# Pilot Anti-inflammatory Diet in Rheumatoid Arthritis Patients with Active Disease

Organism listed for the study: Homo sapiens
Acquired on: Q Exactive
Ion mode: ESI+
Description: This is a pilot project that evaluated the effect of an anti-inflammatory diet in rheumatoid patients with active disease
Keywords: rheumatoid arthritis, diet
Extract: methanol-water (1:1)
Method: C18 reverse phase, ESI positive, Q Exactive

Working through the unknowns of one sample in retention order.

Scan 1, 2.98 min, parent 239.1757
- [69.0705, 15]
- [86.0970, 342] [C5H12N+]
- [112.0760, 413] [C6H10NO+]
- [154.0863, 108] [C8H12NO2+ (loss of C5H11N)]
- [239.1754, 999] [C13H23N2O2+ (precursor)]
Best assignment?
[M+H]+ of C13H22N2O2; best candidate, uncertain: 1,3-di(piperidin-1-yl)propane-1,3-dione, O=C(CC(=O)N1CCCCC1)N1CCCCC1.
Possible structures for C13H22N2O2 [M+H]+ (probability): 1,3-di(piperidin-1-yl)propane-1,3-dione, O=C(CC(=O)N1CCCCC1)N1CCCCC1 (0.51) | not listed (0.49)

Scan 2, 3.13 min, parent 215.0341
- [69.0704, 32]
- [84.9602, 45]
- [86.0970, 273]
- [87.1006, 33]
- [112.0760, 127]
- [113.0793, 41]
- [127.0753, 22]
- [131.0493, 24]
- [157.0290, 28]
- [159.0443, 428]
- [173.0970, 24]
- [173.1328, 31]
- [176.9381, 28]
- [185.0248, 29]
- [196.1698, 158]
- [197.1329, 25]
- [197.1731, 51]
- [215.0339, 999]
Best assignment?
Unassigned.

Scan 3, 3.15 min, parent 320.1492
- [69.0706, 51] [C5H9+]
- [84.0814, 111] [C5H10N+]
- [85.0290, 52] [C4H5O2+]
- [86.0970, 999] [C5H12N+]
- [112.0760, 153] [C6H10NO+]
- [131.0493, 66] [C9H7O+]
- [138.0915, 40] [C8H12NO+]
- [149.0236, 43] [C8H5O3+]
- [151.0391, 90] [C8H7O3+]
- [152.1069, 47] [C9H14NO+]
- [159.0442, 69] [C10H7O2+]
- [161.0598, 116] [C10H9O2+]
- [170.1176, 388] [C9H16NO2+]
- [187.0390, 93] [C11H7O3+]
- [189.0547, 203] [C11H9O3+]
- [217.0498, 245] [C12H9O4+]
- [274.1438, 76] [C16H20NO3+ (loss of CH2O2)]
- [302.1387, 554] [C17H20NO4+ (loss of H2O)]
What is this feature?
[M+H]+ of C17H21NO5; best candidate, uncertain: O=C(C=CC(O)C(O)c1ccc2c(c1)OCO2)N1CCCCC1. Likely class: Benzodioxoles.
Possible structures for C17H21NO5 [M+H]+ (probability): O=C(C=CC(O)C(O)c1ccc2c(c1)OCO2)N1CCCCC1 (0.54) | O=C(C(O)C(O)C=Cc1ccc2c(c1)OCO2)N1CCCCC1 (0.08) | not listed (0.38)
